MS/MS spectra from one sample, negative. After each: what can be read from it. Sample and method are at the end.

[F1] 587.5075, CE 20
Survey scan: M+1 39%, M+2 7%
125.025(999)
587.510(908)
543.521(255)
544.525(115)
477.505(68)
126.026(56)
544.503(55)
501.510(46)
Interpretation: C38H67O4-; most likely C38H68O4 as [M-H]-. No structure assigned. This scan alone may not settle the call. Confidence 0.82. Retention time: 6.0 min.
Peak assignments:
- 125.025 C6H5O3-
- 587.510 precursor

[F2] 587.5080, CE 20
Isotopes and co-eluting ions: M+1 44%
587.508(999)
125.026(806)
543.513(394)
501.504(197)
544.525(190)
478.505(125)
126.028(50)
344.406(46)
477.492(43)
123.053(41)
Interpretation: Composition C38H67O4-; not identified further. This scan alone may not settle the call. Retention time: 6.0 min.

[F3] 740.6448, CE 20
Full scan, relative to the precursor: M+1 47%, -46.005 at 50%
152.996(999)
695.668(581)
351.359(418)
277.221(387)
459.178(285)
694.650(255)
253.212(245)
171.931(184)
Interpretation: Ion formula probably C44H86NO7-. This scan alone may not settle the call. Some main peaks are unassigned, so the spectrum may be mixed. Retention time: 6.0 min.

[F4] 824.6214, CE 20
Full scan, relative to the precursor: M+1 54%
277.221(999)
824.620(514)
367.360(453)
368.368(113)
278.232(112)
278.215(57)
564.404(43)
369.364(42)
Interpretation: Composition C47H87NO8P-; not identified further. Retention time: 5.8 min.

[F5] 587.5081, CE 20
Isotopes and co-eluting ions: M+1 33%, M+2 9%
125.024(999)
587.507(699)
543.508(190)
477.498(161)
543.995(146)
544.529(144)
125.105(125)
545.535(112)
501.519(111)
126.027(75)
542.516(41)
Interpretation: C38H67O4-; most likely C38H68O4 as [M-H]-. No structure assigned. This scan alone may not settle the call. Confidence 0.92. Retention time: 6.0 min.
Peak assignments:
- 125.024 C6H5O3-
- 587.507 precursor

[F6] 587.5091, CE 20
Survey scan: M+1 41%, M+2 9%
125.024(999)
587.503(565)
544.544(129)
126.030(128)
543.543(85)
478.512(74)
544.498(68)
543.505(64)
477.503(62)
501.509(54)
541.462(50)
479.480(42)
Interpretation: C38H67O4-; most likely C38H68O4 as [M-H]-. No structure assigned. This scan alone may not settle the call. Confidence 0.92. Retention time: 6.0 min.
Peak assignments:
- 125.024 C6H5O3-
- 479.480 C32H63O2-
- 501.509 C35H65O-
- 541.462 C36H61O3-
- 587.503 precursor

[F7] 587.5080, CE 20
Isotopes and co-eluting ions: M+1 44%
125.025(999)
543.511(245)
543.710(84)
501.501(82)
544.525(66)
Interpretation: C38H67O4-; most likely C38H68O4 as [M-H]-. No structure assigned. This scan alone may not settle the call. Confidence 0.82. Retention time: 6.0 min.
Peak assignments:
- 125.025 C6H5O3-
- 501.501 C35H65O-
- 543.511 C37H67O2-

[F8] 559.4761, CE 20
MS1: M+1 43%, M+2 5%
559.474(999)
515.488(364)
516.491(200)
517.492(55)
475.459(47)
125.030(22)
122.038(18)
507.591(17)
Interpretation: C36H63O4-; most likely C36H64O4 as [M-H]-. No structure assigned. This scan alone may not settle the call. Confidence 0.91. Retention time: 6.1 min.
Peak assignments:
- 515.488 C35H63O2-
- 559.474 precursor
Chance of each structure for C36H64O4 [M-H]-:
- CCCCCCCCCCCCCCCCCCCCCCCCCCCCCC(=O)c1c(O)cc(O)cc1O (in silico): 13%
- none of these: 87%

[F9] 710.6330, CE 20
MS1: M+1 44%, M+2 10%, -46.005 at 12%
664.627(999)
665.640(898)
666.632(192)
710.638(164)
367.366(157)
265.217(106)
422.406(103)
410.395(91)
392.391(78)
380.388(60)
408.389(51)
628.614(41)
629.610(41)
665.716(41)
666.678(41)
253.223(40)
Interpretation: Composition C43H84NO6-; not identified further. This scan alone may not settle the call. Some main peaks are unassigned, so the spectrum may be mixed. Retention time: 6.0 min.

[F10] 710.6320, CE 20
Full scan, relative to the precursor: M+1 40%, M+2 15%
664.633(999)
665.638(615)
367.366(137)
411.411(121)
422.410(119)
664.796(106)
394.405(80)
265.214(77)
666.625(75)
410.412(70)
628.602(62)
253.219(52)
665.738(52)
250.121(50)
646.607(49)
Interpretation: Composition C43H84NO6-; not identified further. Retention time: 6.0 min.

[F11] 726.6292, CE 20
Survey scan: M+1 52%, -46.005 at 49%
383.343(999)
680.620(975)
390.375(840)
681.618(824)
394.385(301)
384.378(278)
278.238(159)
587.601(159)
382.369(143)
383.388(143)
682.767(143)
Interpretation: Ion formula probably C43H84NO7-. Likely class: Sphingolipids. Confidence 0.75. Retention time: 5.8 min.
Peak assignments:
- 382.369 C24H48NO2-
- 383.388 C25H51O2-
- 390.375 C26H48NO-
- 680.620 C42H82NO5-

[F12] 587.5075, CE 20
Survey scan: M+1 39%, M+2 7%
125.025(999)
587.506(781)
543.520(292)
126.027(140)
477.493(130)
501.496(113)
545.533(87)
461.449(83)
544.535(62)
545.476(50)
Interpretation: C38H67O4-; most likely C38H68O4 as [M-H]-. No structure assigned. This scan alone may not settle the call. Confidence 0.82. Retention time: 6.0 min.
Peak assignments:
- 125.025 C6H5O3-
- 543.520 C37H67O2-
- 587.506 precursor

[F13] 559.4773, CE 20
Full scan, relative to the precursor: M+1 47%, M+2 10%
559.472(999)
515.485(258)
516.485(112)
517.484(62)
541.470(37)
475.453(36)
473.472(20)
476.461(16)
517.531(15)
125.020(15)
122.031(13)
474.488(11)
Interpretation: Ion formula probably C36H63O4-. This scan alone may not settle the call. Confidence 0.70. Retention time: 6.1 min.
Peak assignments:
- 473.472 C33H61O-
- 475.453 C32H59O2-
- 515.485 C35H63O2-
- 559.472 precursor

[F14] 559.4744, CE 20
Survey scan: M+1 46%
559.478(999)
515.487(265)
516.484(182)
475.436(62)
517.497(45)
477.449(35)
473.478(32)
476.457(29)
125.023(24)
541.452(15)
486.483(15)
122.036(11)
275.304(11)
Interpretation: Ion formula probably C36H63O4-. This scan alone may not settle the call. Confidence 0.70. Retention time: 6.1 min.
Peak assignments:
- 477.449 C35H57-
- 515.487 C35H63O2-
- 559.478 precursor

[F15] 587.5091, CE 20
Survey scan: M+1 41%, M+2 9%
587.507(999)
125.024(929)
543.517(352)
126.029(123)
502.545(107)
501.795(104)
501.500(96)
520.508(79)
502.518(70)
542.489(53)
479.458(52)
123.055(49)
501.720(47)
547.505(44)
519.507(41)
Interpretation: C38H67O4-; most likely C38H68O4 as [M-H]-. No structure assigned. This scan alone may not settle the call. Confidence 0.85. Retention time: 6.0 min.
Peak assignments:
- 125.024 C6H5O3-
- 479.458 C35H59-
- 501.500 C35H65O-
- 543.517 C37H67O2-
- 587.507 precursor

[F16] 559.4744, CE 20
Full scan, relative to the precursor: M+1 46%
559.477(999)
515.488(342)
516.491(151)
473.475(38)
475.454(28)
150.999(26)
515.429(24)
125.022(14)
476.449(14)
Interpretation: Ion formula probably C36H63O4-. This scan alone may not settle the call. Confidence 0.70. Retention time: 6.1 min.
Peak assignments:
- 473.475 C33H61O-
- 475.454 C32H59O2-
- 515.488 C35H63O2-
- 559.477 precursor

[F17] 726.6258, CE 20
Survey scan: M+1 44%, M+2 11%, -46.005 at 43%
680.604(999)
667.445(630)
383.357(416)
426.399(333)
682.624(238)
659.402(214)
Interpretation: Ion formula probably C43H84NO7-. Some main peaks are unassigned, so the spectrum may be mixed. Retention time: 5.8 min.

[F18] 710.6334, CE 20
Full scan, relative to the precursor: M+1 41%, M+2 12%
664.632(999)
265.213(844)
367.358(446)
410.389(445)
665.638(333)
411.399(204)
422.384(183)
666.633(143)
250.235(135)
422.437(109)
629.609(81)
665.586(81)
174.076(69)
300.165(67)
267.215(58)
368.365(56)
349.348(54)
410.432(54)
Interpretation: Composition C43H84NO6-; not identified further. Retention time: 5.9 min.

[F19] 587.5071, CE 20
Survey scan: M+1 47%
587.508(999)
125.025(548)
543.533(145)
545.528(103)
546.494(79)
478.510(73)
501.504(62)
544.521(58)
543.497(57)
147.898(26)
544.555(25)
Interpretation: C38H67O4-; most likely C38H68O4 as [M-H]-. No structure assigned. This scan alone may not settle the call. Confidence 0.85. Retention time: 6.1 min.
Peak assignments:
- 125.025 C6H5O3-
- 501.504 C35H65O-
- 587.508 precursor

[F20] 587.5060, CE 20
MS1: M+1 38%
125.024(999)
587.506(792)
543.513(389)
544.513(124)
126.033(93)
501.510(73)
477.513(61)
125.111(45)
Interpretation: C38H67O4-; most likely C38H68O4 as [M-H]-. No structure assigned. This scan alone may not settle the call. Confidence 0.85. Retention time: 6.0 min.
Peak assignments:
- 125.024 C6H5O3-
- 543.513 C37H67O2-
- 587.506 precursor

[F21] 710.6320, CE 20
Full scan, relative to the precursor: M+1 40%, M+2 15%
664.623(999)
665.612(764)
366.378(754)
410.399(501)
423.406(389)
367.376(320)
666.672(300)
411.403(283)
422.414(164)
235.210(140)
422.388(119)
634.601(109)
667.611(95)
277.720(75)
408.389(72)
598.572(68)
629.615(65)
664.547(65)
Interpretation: Ion formula probably C43H84NO6-. Confidence 0.79. Retention time: 6.0 min.
Peak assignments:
- 410.399 C26H52NO2-
- 629.615 C39H81O5-
- 664.623 C42H82NO4-
- 665.612 C42H81O5-

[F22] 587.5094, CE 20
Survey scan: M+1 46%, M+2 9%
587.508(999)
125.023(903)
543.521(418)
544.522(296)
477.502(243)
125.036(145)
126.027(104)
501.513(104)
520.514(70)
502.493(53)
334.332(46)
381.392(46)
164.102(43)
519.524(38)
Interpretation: Composition C38H67O4-; not identified further. This scan alone may not settle the call. Retention time: 6.0 min.

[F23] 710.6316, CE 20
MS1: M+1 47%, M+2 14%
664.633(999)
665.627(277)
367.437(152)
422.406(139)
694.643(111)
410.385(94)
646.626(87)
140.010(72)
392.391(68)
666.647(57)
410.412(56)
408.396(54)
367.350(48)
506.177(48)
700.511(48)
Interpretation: Composition C43H84NO6-; not identified further. Retention time: 6.0 min.

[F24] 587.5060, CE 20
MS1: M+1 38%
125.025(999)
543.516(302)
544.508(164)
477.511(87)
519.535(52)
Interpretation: C38H67O4-; most likely C38H68O4 as [M-H]-. No structure assigned. This scan alone may not settle the call. Confidence 0.85. Retention time: 6.0 min.
Peak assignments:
- 125.025 C6H5O3-
- 543.516 C37H67O2-

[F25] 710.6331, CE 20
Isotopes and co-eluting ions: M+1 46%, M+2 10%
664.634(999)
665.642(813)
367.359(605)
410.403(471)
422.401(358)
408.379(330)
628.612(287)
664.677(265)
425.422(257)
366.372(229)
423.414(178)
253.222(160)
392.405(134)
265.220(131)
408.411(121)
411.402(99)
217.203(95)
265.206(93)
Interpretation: Ion formula probably C43H84NO6-. Retention time: 6.0 min.

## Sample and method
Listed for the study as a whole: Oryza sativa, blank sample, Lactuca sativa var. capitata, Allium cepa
MS platform: Waters Xevo G2 Q-Tof
Run details: organism: Momordica charantia var. pavel; tissue: leaf, stem; cultivar: Shimasanngo
Title: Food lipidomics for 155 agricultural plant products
